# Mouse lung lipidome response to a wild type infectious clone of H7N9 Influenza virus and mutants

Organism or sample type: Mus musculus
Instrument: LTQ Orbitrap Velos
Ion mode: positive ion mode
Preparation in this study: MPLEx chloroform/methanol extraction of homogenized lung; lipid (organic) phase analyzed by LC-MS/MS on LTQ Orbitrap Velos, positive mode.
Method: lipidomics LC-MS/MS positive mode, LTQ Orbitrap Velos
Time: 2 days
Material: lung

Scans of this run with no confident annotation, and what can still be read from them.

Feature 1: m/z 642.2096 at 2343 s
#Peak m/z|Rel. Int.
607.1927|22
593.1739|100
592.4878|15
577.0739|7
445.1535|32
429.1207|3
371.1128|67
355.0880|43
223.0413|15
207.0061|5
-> Likely siloxane background ion. This scan alone may not settle the call.

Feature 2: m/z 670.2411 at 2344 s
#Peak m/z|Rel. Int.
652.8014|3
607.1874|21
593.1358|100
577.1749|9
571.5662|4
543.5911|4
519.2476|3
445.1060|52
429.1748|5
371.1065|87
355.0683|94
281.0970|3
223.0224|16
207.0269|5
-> Likely siloxane background ion. This scan alone may not settle the call.

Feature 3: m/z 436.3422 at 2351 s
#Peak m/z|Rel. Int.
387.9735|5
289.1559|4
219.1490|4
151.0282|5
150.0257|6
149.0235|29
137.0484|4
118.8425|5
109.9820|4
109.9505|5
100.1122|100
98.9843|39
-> Ion formula probably C26H46NO4+. Another ion of the same compound would help confirm this.
Peak formulas, by exact mass: 149.0235 C8H5O3+

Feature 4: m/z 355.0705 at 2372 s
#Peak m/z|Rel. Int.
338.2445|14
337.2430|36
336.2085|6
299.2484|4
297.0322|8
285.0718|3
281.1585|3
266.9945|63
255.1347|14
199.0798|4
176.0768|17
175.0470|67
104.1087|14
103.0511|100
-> Likely siloxane background ion. This scan alone may not settle the call.

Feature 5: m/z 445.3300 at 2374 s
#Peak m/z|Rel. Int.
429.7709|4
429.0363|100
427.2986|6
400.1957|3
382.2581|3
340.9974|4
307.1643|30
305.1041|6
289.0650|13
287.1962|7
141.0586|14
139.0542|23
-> Likely siloxane background ion. This scan alone may not settle the call.

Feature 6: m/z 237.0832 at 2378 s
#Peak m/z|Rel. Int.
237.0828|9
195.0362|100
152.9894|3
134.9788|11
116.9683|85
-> Likely calcium adduct ion: CaC8H21O3S+.

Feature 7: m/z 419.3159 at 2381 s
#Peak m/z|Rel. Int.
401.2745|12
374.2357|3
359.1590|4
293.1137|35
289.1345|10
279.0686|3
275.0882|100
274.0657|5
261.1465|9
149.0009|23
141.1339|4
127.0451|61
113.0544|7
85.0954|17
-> Ion formula C26H43O4+; adduct and structure open. This scan alone may not settle the call. Much of the strong signal is not assigned to this ion.

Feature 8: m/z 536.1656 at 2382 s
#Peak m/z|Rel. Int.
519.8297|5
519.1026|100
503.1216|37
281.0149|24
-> Likely siloxane background ion. This scan alone may not settle the call.

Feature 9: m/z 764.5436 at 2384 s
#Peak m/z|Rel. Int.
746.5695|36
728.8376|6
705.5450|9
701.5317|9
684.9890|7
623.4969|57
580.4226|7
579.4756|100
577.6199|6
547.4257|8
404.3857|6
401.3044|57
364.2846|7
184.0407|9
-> Ion formula probably C40H79NO10P+.
Peak formulas, by exact mass: 364.2846 C22H38NO3+; 401.3044 C26H41O3+; 705.5450 C39H78O8P+

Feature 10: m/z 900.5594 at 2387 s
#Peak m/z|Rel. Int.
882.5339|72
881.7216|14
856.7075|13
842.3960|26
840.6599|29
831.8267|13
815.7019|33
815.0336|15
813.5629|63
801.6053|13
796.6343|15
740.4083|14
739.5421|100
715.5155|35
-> Ion formula probably C47H83NO13P+. Another ion of the same compound would help confirm this.

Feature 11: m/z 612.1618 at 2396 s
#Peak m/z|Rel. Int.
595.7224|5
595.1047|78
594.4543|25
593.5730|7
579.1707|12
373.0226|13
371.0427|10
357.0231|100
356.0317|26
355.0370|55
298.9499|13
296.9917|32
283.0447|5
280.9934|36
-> Likely siloxane background ion. This scan alone may not settle the call.

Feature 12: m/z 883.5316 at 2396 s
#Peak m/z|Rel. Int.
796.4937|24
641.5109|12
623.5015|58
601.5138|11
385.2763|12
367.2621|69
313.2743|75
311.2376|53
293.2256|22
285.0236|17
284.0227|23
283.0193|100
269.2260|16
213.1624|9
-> Ion formula C47H80O13P+; adduct and structure open. Class: Glycerophospholipids.
Peak formulas, by exact mass: 269.2260 C20H29+; 311.2376 C22H31O+; 313.2743 C19H37O3+; 385.2763 C25H37O3+

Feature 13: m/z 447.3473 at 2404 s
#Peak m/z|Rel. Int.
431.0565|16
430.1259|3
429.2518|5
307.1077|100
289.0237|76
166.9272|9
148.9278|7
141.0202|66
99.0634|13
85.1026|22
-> Ion formula probably C28H47O4+. Another ion of the same compound would help confirm this. Much of the strong signal is not assigned to this ion.

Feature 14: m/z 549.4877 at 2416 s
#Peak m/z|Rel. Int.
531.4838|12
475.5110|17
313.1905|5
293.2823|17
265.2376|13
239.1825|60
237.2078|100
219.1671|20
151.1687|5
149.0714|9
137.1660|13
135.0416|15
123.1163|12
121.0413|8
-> Ion formula C35H65O4+; adduct and structure open. This scan alone may not settle the call.

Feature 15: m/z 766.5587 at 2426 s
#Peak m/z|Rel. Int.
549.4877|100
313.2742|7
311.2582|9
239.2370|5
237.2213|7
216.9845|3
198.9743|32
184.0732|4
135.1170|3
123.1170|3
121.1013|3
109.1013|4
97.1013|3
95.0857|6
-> Ion formula probably C40H81NO10P+.
Peak formulas, by exact mass: 95.0857 C7H11+; 237.2213 C16H29O+; 239.2370 C16H31O+; 311.2582 C19H35O3+; 313.2742 C19H37O3+; 549.4877 C35H65O4+

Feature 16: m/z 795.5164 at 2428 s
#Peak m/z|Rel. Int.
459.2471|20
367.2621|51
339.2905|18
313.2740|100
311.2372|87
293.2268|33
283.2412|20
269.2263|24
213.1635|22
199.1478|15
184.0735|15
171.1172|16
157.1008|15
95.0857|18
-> C44H76O10P+; most likely C44H77O11P as [M+H-H2O]+. No structure assigned. Class: Glycerophospholipids.
Peak formulas, by exact mass: 95.0857 C7H11+; 157.1008 C12H13+; 171.1172 C13H15+; 184.0735 C9H12O4+•; 199.1478 C15H19+; 213.1635 C16H21+; 269.2263 C20H29+; 283.2412 C21H31+; 293.2268 C22H29+; 311.2372 C22H31O+; 313.2740 C19H37O3+; 339.2905 C21H39O3+

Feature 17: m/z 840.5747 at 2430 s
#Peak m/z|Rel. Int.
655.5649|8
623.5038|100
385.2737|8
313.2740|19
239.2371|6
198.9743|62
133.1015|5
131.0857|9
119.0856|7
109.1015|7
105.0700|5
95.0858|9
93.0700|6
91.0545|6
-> Ion formula probably C46H83NO10P+.
Peak formulas, by exact mass: 91.0545 C7H7+; 93.0700 C7H9+; 95.0858 C7H11+; 105.0700 C8H9+; 109.1015 C8H13+; 119.0856 C9H11+; 131.0857 C10H11+; 133.1015 C10H13+; 239.2371 C16H31O+; 313.2740 C19H37O3+; 655.5649 C43H75O4+

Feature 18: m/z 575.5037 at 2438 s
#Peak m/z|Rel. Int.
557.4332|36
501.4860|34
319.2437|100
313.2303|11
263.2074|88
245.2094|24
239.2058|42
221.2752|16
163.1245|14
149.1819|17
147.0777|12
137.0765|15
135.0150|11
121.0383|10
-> Ion formula probably C37H67O4+. This scan alone may not settle the call.

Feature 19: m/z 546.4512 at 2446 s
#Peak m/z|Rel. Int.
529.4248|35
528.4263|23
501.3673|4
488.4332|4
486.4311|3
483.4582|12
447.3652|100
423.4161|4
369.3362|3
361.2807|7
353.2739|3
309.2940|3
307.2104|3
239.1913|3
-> Ion formula probably C34H60NO4+.
Peak formulas, by exact mass: 447.3652 C32H47O+; 529.4248 C34H57O4+

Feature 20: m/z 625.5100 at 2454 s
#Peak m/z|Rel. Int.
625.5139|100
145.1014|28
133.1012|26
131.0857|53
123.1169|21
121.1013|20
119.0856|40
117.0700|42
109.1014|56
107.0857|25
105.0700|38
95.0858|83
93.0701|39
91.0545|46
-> Low-mass fragments fit 145.1014 C11H13+, 133.1012 C10H13+, 131.0857 C10H11+, 123.1169 C9H15+, 121.1013 C9H13+, 119.0856 C9H11+, 117.0700 C9H9+, 109.1014 C8H13+, 107.0857 C8H11+, 105.0700 C8H9+, 95.0858 C7H11+, 93.0701 C7H9+, 91.0545 C7H7+.

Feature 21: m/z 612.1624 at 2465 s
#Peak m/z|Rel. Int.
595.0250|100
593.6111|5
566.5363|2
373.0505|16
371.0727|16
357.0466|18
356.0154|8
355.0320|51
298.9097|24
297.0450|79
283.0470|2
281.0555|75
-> Likely siloxane background ion. This scan alone may not settle the call.

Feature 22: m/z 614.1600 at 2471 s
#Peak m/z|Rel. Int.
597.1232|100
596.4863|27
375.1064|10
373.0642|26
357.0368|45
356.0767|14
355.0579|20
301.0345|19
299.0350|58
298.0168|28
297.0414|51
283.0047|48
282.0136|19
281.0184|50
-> Likely siloxane background ion. This scan alone may not settle the call.

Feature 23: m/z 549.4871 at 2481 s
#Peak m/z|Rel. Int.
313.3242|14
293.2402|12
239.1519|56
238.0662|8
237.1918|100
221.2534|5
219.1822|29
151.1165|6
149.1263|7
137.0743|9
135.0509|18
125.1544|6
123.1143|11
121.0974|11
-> Ion formula C35H65O4+; adduct and structure open. This scan alone may not settle the call.

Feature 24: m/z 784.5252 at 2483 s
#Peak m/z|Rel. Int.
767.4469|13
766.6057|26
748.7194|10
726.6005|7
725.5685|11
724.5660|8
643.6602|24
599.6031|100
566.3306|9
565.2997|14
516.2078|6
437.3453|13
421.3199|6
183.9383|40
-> Ion formula probably C48H70N3O6+. Another ion of the same compound would help confirm this. Much of the strong signal is not assigned to this ion.

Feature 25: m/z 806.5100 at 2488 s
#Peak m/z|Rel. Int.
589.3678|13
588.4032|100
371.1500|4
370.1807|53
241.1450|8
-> C48H69N3NaO6+; most likely C48H69N3O6 as [M+Na]+. No structure assigned. Class: Benzene and substituted derivatives. This scan alone may not settle the call.
Peak formulas, by exact mass: 241.1450 C13H21O4+; 370.1807 C25H24NO2+
Possible structures for C48H69N3O6 [M+Na]+ (probability): 0.30 Irganox 3114, CC(C)(C)c1cc(Cn2c(=O)n(Cc3cc(C(C)(C)C)c(O)c(C(C)(C)C)c3)c(=O)n(Cc3cc(C(C)(C)C)c(O)c(C(C)(C)C)c3)c2=O)cc(C(C)(C)C)c1O; 0.70 none of these

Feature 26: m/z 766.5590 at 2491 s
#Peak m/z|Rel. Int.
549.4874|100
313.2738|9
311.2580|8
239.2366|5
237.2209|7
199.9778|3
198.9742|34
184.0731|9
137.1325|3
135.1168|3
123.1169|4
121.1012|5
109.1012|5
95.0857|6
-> Ion formula probably C40H81NO10P+.
Peak formulas, by exact mass: 95.0857 C7H11+; 109.1012 C8H13+; 121.1012 C9H13+; 123.1169 C9H15+; 184.0731 C5H15NO4P+; 237.2209 C16H29O+; 239.2366 C16H31O+; 311.2580 C19H35O3+; 313.2738 C19H37O3+; 549.4874 C35H65O4+

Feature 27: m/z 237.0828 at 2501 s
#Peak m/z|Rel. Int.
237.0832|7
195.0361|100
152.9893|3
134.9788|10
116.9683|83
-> Likely calcium adduct ion: CaC8H21O3S+.

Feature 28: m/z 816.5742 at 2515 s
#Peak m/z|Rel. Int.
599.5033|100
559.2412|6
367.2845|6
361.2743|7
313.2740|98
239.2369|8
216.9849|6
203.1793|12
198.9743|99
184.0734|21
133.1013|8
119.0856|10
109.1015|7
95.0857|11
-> Low-mass fragments fit 133.1013 C10H13+, 119.0856 C9H11+, 109.1015 C8H13+, 95.0857 C7H11+. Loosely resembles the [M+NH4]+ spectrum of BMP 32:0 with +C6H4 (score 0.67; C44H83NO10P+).

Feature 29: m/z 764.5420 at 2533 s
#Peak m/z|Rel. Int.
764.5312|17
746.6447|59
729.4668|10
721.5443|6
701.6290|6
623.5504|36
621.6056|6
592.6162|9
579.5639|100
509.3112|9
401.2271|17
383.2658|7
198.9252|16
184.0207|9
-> Likely the lipid PS 34:0 (C40H78NO10P, [M+H]+). This scan alone may not settle the call.
